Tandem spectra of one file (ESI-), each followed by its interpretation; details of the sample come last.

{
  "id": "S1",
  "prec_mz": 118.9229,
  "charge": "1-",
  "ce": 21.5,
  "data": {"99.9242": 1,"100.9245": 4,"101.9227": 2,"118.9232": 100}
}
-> Reads as inorganic or metal-containing ion. RT = 38.7 min

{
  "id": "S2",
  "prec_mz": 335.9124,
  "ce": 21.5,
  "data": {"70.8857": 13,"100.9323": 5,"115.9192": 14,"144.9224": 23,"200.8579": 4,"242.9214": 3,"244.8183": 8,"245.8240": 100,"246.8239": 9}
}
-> Reads as inorganic or metal-containing ion. RT = 38.8 min

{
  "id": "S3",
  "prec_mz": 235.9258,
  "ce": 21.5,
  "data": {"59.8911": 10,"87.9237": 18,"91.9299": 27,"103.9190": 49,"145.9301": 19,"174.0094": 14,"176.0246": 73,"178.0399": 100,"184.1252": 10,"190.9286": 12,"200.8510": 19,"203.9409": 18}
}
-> Reads as inorganic or metal-containing ion. A better scan would help confirm this. RT = 38.7 min

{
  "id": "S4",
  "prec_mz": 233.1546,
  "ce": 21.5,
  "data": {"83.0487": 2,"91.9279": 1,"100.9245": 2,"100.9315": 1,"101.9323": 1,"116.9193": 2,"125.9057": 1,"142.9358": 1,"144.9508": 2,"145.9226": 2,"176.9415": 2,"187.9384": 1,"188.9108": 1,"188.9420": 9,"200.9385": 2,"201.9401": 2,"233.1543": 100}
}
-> Reads as inorganic or metal-containing ion. RT = 38.7 min

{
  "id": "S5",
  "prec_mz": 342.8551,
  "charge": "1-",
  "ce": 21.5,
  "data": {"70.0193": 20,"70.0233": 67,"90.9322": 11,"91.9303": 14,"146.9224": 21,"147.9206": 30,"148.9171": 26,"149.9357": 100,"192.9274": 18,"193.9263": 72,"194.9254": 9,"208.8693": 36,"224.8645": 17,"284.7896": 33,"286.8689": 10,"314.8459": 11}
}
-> Reads as inorganic or metal-containing ion. RT = 38.7 min

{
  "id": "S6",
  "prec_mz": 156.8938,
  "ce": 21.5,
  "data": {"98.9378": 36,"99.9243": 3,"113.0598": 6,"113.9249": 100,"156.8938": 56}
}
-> Reads as inorganic or metal-containing ion. The spectrum may be mixed. RT = 38.8 min

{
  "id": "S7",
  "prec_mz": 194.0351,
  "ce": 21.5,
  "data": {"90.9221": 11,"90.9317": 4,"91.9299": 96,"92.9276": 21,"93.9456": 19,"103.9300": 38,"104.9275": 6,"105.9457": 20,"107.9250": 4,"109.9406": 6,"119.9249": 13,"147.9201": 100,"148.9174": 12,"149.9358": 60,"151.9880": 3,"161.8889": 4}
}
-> Reads as inorganic or metal-containing ion. The spectrum may be mixed. RT = 38.8 min

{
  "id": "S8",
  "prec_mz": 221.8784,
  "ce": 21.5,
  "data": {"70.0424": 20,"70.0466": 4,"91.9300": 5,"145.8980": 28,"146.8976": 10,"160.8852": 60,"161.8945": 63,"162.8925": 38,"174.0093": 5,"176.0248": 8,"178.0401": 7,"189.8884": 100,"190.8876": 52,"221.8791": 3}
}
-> Reads as inorganic or metal-containing ion. RT = 38.7 min

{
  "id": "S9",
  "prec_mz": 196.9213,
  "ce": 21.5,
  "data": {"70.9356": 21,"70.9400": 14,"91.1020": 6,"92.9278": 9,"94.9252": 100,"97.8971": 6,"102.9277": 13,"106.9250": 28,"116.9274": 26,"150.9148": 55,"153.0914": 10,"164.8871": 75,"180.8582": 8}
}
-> Reads as inorganic or metal-containing ion. RT = 38.8 min

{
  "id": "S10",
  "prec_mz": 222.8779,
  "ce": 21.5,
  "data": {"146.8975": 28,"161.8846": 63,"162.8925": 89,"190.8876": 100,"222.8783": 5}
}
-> Reads as inorganic or metal-containing ion. RT = 38.8 min

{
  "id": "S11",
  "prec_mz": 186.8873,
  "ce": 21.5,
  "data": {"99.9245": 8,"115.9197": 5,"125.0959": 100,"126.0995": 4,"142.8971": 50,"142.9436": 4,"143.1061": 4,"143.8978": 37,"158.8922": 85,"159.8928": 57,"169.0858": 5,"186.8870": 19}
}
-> Reads as inorganic or metal-containing ion. The spectrum may be mixed. RT = 38.8 min

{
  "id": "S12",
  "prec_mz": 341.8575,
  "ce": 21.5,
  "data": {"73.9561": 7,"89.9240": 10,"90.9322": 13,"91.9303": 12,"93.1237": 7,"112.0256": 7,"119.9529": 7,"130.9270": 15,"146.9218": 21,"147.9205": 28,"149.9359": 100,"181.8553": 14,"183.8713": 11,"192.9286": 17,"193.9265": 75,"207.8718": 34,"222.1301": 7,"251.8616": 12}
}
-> Reads as inorganic or metal-containing ion. RT = 38.7 min

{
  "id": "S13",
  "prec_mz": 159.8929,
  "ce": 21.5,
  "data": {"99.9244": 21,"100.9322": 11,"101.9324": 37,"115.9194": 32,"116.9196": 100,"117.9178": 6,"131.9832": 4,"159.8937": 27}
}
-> Reads as inorganic or metal-containing ion. The spectrum may be mixed. RT = 38.8 min

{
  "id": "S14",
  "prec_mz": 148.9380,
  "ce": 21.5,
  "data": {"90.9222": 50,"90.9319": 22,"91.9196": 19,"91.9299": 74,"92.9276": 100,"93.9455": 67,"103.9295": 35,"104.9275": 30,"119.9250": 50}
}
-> Reads as inorganic or metal-containing ion. The spectrum may be mixed. RT = 38.7 min

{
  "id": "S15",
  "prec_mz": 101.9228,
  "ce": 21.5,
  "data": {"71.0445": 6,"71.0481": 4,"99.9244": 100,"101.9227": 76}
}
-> Reads as inorganic or metal-containing ion. A better scan would help confirm this. The spectrum may be mixed. RT = 38.8 min

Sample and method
Organism: Solanum lycopersicum
Instrument: Thermo Q Exactive Plus Orbitrap
Preparation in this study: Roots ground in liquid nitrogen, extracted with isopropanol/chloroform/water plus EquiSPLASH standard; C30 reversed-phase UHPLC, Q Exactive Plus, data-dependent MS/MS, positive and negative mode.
Method: C30 reversed phase, negative mode
Extract: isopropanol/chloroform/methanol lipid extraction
Treatment: control (no waterlogging)
Material: roots
Strain: Moneymaker
Title: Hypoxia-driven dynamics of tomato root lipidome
